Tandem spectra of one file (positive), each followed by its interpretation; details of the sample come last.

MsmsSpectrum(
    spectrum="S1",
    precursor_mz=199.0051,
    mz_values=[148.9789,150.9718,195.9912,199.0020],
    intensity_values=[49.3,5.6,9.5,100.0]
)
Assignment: Likely inorganic or metal-containing ion. Observed at 9.5 min.

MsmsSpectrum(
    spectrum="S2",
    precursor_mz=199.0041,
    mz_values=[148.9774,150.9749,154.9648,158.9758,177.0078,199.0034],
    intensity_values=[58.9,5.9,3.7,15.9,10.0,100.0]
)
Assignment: Likely inorganic or metal-containing ion. Observed at 9.2 min.

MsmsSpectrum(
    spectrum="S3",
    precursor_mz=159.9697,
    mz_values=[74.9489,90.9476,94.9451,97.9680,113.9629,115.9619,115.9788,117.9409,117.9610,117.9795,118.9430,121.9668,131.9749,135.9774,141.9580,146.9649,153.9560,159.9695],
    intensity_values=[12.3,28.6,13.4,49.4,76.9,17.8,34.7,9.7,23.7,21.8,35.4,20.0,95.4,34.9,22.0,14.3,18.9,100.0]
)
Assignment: Likely inorganic or metal-containing ion. Observed at 10.1 min.

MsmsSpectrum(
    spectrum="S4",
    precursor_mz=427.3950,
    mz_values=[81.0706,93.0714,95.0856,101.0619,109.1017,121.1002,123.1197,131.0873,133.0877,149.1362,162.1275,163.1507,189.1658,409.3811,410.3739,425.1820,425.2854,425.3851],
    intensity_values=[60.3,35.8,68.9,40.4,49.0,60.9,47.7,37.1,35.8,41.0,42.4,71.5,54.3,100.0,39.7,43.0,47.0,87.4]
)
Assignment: Not annotated. Observed at 8.9 min.

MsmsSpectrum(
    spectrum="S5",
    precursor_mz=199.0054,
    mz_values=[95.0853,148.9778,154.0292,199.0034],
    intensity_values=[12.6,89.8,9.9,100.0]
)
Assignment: Likely inorganic or metal-containing ion. This scan alone may not settle the call. Observed at 9.4 min.

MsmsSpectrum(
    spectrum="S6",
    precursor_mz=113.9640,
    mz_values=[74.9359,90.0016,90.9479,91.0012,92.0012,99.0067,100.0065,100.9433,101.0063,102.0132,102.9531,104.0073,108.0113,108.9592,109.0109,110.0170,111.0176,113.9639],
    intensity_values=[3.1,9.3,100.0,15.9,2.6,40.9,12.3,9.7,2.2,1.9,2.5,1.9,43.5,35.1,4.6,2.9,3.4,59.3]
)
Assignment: Likely inorganic or metal-containing ion. Observed at 10.1 min.

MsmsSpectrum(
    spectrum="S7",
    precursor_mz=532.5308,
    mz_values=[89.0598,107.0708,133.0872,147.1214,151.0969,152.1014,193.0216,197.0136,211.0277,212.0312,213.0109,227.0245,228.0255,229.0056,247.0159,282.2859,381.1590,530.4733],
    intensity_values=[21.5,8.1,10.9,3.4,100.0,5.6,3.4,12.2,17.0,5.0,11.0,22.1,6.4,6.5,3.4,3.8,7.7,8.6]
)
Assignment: [M+NH4]+ of C32H66O4; a weak lead is 2-[2-(2-hexacosoxyethoxy)ethoxy]ethanol, CCCCCCCCCCCCCCCCCCCCCCCCCCOCCOCCOCCO or something close to it. Observed at 10.0 min.
Possible structures for C32H66O4 [M+NH4]+ (probability): 2-[2-(2-hexacosoxyethoxy)ethoxy]ethanol, CCCCCCCCCCCCCCCCCCCCCCCCCCOCCOCCOCCO: 0.68; something else: 0.32
Peak formulas, by exact mass: 151.0969 C6H15O4+; 107.0708 C4H11O3+

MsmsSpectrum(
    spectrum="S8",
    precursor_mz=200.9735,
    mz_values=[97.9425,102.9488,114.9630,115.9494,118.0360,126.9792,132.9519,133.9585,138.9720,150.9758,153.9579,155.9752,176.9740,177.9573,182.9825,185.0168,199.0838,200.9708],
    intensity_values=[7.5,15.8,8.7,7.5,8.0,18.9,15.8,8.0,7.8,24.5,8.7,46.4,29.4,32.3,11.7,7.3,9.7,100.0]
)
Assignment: Likely inorganic or metal-containing ion. This scan alone may not settle the call. Observed at 10.0 min.

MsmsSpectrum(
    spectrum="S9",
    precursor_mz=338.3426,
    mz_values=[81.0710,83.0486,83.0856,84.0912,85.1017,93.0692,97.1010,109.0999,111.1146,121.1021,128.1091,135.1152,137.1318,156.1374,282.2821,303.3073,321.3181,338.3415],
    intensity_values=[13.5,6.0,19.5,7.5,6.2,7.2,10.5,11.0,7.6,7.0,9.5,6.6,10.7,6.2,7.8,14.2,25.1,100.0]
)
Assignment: Best ion formula, uncertain: C22H44NO+. This scan alone may not settle the call. Observed at 10.0 min.

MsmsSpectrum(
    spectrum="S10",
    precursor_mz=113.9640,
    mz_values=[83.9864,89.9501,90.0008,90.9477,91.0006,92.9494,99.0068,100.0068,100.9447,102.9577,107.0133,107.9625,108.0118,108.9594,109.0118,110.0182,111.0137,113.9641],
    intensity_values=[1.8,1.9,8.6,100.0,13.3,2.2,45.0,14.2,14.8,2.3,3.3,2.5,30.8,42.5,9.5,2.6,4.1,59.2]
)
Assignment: Likely inorganic or metal-containing ion. Observed at 10.1 min.

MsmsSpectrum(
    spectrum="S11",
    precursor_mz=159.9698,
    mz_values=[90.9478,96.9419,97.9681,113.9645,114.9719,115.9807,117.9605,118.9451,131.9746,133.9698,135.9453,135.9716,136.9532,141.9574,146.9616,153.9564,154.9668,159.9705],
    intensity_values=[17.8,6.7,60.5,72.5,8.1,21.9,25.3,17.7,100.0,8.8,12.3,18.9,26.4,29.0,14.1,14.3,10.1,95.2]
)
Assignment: Likely inorganic or metal-containing ion. Observed at 10.1 min.

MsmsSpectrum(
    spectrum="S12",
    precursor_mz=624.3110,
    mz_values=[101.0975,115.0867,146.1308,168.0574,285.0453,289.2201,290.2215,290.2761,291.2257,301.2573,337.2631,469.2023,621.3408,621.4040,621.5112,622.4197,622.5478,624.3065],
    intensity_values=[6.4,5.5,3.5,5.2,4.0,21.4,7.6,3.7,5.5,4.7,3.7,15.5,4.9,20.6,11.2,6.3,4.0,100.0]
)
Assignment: Not annotated. Observed at 9.2 min.

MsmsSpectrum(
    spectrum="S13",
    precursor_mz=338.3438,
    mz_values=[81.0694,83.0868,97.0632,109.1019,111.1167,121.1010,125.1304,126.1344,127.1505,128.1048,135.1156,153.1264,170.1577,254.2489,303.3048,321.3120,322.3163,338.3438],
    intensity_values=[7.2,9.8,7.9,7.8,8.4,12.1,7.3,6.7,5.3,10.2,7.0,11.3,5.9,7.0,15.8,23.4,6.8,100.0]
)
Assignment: Best ion formula, uncertain: C22H44NO+. Observed at 10.0 min.

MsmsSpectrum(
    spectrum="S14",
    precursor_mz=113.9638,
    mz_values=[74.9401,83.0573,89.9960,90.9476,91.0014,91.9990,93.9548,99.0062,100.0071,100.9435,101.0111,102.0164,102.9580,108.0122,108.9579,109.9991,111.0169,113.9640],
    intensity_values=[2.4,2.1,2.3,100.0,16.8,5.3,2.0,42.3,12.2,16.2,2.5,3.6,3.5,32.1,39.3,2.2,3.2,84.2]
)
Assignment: Likely inorganic or metal-containing ion. Observed at 10.1 min.

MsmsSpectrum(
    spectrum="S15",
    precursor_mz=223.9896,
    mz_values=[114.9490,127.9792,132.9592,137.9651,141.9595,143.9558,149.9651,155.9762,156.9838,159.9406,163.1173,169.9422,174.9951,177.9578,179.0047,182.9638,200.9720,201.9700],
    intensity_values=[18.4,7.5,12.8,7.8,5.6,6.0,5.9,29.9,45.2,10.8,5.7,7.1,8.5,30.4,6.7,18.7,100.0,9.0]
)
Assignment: Likely inorganic or metal-containing ion. Observed at 10.1 min.

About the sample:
MS platform: maXis
Sample: run type: blank
Dataset: AMG 500 09202016
Tags: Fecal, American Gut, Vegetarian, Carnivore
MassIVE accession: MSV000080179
